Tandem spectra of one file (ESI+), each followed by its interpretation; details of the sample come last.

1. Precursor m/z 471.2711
57.070 100 C4H9+
85.101 46 C6H13+
95.085 57 C7H11+
98.984 68 H4O4P+
299.258 62 C18H35O3+ loss of C3H9O6P
What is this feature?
Likely the lipid LPG 15:0 (C21H43O9P, [M+H]+).

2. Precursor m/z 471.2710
57.070 11 C4H9+
116.131 11
155.011 11 C3H8O5P+
299.258 100 C18H35O3+ loss of C3H9O6P
438.404 13
Which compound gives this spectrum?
Likely the lipid LPG 15:0 (C21H43O9P, [M+H]+).

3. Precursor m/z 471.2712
78.973 12
111.023 13
299.257 100 C18H35O3+ loss of C3H9O6P
304.250 17
311.784 15
373.452 13
What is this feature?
Ion formula probably C21H44O9P+.
